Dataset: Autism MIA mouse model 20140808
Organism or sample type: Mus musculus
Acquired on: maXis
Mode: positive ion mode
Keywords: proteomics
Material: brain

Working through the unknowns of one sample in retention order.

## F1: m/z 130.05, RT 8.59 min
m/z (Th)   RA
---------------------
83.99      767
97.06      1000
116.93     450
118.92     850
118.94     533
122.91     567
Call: Tentative composition C5H8NO3+.

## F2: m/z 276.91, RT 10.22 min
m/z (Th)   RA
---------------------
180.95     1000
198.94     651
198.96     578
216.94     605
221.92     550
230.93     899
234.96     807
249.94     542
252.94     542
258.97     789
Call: Reads as inorganic or metal-containing ion. (p = 0.65)

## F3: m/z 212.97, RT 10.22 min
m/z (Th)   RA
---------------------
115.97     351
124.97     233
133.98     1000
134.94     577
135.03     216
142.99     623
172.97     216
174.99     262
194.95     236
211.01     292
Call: Reads as inorganic or metal-containing ion. (p = 0.65)

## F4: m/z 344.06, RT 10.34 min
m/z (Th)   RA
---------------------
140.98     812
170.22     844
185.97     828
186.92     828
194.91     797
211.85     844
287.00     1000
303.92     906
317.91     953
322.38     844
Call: Reads as inorganic or metal-containing ion. (p = 0.65)

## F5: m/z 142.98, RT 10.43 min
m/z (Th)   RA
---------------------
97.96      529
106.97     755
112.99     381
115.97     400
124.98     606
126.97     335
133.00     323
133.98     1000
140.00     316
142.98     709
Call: Reads as inorganic or metal-containing ion. (p = 0.65)

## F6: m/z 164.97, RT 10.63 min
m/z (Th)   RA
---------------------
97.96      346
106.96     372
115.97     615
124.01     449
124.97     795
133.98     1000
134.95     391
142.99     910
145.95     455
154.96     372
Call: Reads as inorganic or metal-containing ion. (p = 0.65)

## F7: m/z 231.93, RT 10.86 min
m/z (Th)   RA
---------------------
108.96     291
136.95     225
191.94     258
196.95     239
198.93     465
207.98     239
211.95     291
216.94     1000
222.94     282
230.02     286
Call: Reads as inorganic or metal-containing ion. (p = 0.65)

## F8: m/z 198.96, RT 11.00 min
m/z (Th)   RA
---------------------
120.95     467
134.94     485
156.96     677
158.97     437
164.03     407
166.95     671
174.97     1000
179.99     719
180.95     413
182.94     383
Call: Reads as inorganic or metal-containing ion. (p = 0.65)

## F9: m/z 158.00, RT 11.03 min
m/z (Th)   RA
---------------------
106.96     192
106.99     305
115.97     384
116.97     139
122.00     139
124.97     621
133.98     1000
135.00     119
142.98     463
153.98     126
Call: Reads as inorganic or metal-containing ion. (p = 0.80)

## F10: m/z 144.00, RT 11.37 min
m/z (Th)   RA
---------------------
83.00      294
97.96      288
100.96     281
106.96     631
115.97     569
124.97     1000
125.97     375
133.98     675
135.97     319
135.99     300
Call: Reads as inorganic or metal-containing ion. (p = 0.65)

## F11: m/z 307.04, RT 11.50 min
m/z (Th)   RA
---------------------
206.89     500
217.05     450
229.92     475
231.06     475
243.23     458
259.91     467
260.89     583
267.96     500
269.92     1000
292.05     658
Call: Reads as inorganic or metal-containing ion. (p = 0.65)

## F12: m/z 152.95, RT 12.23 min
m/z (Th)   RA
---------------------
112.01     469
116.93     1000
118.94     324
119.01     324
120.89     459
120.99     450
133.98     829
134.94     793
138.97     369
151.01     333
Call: Reads as inorganic or metal-containing ion. (p = 0.65)

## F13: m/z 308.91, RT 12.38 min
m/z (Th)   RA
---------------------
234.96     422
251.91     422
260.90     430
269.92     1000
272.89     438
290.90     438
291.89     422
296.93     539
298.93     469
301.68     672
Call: Reads as inorganic or metal-containing ion. (p = 0.65)

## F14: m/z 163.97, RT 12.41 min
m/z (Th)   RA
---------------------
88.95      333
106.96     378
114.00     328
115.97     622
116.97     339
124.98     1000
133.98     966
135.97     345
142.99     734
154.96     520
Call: Reads as inorganic or metal-containing ion. (p = 0.65)

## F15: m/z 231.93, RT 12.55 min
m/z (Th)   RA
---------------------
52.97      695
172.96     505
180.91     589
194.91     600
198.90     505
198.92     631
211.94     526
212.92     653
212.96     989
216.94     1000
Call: Reads as inorganic or metal-containing ion. (p = 0.65)

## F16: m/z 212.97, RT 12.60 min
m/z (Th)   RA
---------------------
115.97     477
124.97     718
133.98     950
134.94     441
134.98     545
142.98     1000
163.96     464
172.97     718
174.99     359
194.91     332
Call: Reads as inorganic or metal-containing ion. (p = 0.65)

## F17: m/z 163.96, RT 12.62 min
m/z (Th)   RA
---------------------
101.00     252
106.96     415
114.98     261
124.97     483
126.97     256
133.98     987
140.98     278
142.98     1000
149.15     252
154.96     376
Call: Reads as inorganic or metal-containing ion. (p = 0.65)

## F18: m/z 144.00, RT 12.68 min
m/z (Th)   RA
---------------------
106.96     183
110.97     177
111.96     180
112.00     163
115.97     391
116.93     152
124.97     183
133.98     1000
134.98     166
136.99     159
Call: Reads as inorganic or metal-containing ion. (p = 0.65)

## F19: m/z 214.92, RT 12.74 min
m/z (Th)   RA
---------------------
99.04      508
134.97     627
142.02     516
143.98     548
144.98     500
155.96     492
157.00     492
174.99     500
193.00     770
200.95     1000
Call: Reads as inorganic or metal-containing ion. (p = 0.65)

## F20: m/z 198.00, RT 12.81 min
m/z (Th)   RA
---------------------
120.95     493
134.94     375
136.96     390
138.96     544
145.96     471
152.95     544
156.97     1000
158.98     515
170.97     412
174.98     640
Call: Reads as inorganic or metal-containing ion. (p = 0.65)

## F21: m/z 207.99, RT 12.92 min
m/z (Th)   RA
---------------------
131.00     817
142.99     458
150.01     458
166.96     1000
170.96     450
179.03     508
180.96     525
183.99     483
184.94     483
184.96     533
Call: Reads as inorganic or metal-containing ion. (p = 0.65)

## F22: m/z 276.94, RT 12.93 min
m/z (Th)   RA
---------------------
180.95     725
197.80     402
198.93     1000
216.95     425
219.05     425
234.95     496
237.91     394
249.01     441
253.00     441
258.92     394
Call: Reads as inorganic or metal-containing ion. (p = 0.65)

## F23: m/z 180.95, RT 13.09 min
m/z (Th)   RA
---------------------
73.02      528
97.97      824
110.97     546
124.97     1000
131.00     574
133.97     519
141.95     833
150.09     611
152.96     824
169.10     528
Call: Reads as inorganic or metal-containing ion. (p = 0.65)

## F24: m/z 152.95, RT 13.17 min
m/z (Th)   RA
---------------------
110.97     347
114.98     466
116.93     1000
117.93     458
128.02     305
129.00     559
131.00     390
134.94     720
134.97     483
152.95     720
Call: Reads as inorganic or metal-containing ion. (p = 0.65)

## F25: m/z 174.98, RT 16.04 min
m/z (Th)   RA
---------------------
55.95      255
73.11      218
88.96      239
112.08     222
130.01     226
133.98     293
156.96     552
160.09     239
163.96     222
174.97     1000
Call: Reads as inorganic or metal-containing ion. (p = 0.65)

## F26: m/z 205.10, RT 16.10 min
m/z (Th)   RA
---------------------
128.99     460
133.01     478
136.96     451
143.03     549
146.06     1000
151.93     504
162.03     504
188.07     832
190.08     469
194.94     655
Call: Tentative composition C11H13N2O2+.

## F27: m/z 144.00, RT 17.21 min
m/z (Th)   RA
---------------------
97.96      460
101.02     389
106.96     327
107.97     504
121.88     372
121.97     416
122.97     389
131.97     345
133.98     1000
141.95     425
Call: Reads as inorganic or metal-containing ion. (p = 0.65)

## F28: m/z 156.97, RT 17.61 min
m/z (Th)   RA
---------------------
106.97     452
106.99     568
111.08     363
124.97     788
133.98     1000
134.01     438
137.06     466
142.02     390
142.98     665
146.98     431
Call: Reads as inorganic or metal-containing ion. (p = 0.65)

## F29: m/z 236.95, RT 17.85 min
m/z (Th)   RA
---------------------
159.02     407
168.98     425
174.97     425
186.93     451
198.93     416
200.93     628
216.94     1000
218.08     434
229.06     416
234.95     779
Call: Reads as inorganic or metal-containing ion. (p = 0.65)

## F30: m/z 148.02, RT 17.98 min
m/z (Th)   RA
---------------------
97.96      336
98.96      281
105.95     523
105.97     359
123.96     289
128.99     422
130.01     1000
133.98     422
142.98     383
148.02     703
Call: Reads as inorganic or metal-containing ion. (p = 0.65)

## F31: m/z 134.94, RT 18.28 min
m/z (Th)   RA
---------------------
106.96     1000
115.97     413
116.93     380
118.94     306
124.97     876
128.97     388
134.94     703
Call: Reads as inorganic or metal-containing ion. (p = 0.80)

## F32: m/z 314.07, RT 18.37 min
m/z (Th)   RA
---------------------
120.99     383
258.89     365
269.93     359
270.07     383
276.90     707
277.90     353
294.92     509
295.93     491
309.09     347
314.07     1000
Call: Reads as inorganic or metal-containing ion. (p = 0.65)

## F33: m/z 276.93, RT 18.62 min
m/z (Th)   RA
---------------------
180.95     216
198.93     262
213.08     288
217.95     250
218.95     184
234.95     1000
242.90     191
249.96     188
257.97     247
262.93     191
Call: Reads as inorganic or metal-containing ion. (p = 0.65)

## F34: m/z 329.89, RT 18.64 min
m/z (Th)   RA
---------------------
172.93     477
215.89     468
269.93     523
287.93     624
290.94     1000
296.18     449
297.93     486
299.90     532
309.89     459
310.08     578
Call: Reads as inorganic or metal-containing ion. (p = 0.65)
